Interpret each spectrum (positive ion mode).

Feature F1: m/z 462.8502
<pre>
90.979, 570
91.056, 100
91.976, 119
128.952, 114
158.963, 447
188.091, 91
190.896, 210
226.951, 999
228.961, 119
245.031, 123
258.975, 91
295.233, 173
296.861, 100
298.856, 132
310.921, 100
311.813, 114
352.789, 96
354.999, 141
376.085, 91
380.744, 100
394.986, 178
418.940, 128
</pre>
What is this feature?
Ion formula probably C17H7BrCl2KO4+. This scan alone may not settle the call. Elutes at 824 s.

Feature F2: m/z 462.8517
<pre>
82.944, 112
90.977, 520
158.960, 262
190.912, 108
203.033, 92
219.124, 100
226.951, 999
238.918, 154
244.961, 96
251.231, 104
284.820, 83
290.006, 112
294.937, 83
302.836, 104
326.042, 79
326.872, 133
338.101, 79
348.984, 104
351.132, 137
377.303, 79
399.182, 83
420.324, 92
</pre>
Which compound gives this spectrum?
Ion formula probably C17H7BrCl2KO4+. This scan alone may not settle the call. Elutes at 826 s.

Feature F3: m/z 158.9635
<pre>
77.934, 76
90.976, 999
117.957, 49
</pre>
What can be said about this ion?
Reads as salt cluster ion (C2H2O4Na3+). This scan alone may not settle the call. Elutes at 806 s.

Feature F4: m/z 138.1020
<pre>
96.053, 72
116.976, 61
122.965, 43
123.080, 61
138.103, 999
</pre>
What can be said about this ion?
Ion formula probably C7H12N3+. Elutes at 804 s.

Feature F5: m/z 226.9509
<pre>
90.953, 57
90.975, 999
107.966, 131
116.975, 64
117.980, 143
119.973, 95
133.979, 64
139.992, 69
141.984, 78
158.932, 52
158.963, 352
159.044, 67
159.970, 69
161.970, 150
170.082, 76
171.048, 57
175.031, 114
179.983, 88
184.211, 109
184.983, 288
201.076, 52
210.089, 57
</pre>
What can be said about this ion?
Likely inorganic or metal-containing ion. Elutes at 822 s.

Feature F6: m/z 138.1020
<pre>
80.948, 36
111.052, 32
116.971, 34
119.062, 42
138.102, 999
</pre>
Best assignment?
Ion formula probably C7H12N3+. This scan alone may not settle the call. Elutes at 803 s.

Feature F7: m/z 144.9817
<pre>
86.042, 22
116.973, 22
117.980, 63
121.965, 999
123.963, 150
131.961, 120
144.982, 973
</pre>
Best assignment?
Likely inorganic or metal-containing ion. Elutes at 810 s.

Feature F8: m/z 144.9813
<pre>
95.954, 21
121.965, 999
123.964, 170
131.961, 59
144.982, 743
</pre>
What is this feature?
Likely inorganic or metal-containing ion. Elutes at 809 s.

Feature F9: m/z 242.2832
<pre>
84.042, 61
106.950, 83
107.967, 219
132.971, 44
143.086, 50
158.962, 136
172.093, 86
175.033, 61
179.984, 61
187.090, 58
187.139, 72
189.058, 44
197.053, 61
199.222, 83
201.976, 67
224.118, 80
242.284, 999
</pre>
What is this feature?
Ion formula probably C16H36N+. This scan alone may not settle the call. Elutes at 804 s.

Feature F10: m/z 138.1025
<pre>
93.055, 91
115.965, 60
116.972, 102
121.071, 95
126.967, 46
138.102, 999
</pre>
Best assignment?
Likely formula C7H11N3 ([M+H]+, ion C7H12N3+). Elutes at 802 s.

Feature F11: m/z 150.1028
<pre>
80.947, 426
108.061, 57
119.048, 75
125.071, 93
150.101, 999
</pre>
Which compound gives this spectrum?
The ion is C8H12N3+. This scan alone may not settle the call. Elutes at 822 s.

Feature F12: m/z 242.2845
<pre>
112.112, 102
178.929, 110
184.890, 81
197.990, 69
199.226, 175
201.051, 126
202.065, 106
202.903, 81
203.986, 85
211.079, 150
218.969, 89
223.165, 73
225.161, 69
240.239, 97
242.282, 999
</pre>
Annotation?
Ion formula probably C16H36N+. Elutes at 810 s.

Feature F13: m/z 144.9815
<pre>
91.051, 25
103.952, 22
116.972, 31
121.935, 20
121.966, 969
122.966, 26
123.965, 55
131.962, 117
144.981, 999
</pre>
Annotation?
Likely inorganic or metal-containing ion. Elutes at 808 s.

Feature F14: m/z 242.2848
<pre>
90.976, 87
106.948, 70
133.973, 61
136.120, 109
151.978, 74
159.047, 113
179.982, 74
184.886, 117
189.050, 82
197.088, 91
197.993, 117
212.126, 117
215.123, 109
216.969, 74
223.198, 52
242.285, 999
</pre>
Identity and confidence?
Ion formula probably C16H36N+. This scan alone may not settle the call. Elutes at 802 s.

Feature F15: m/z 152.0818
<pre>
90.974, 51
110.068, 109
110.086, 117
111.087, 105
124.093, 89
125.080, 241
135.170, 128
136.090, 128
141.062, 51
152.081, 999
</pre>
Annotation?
The ion is C7H10N3O+. This scan alone may not settle the call. Elutes at 809 s.

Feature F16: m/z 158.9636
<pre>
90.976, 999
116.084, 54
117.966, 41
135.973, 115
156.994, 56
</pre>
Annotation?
Reads as salt cluster ion (C2H2O4Na3+). This scan alone may not settle the call. Elutes at 803 s.

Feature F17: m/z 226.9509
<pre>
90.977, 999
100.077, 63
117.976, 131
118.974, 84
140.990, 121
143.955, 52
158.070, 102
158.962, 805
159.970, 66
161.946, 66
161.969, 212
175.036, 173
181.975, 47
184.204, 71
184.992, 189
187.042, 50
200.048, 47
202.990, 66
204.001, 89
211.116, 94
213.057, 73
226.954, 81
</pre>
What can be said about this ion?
Likely inorganic or metal-containing ion. This scan alone may not settle the call. Elutes at 823 s.

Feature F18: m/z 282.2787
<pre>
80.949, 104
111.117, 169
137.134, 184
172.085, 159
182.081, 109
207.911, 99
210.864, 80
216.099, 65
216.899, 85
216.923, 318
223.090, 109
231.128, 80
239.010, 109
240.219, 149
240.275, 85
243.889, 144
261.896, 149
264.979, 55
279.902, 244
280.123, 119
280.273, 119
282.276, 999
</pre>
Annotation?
Ion formula probably C18H36NO+. This scan alone may not settle the call. Much of the strong signal is not assigned to this ion. Elutes at 816 s.

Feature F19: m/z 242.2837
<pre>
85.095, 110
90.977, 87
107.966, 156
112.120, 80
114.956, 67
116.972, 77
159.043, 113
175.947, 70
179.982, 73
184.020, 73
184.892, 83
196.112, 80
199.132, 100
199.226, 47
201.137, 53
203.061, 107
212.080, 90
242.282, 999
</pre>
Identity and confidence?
Ion formula probably C16H36N+. Elutes at 815 s.

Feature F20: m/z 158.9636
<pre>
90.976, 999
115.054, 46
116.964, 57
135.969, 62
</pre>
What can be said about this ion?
Reads as salt cluster ion (C2H2O4Na3+). This scan alone may not settle the call. Elutes at 805 s.

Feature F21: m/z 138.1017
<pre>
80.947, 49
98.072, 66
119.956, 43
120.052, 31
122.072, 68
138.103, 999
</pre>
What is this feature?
Ion formula probably C7H12N3+. Elutes at 801 s.

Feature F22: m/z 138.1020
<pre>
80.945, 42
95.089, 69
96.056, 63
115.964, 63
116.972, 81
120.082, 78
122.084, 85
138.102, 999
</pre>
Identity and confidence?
Tentatively Isaxonine, CC(C)Nc1ncccn1 (C7H11N3, [M+H]+). Elutes at 800 s.

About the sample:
Species: Citrus sinensis
Instrument: maXis 4G
Preparation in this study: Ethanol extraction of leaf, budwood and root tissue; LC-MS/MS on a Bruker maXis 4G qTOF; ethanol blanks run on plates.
This injection: extract: ethanol; setting: orchard grove; health: Survivor; material: Roots; disease rating: 2; strain: Ruby Red scion; genotype: rootstock 897 (Cleo x Flying Dragon Trifoliate)
Title: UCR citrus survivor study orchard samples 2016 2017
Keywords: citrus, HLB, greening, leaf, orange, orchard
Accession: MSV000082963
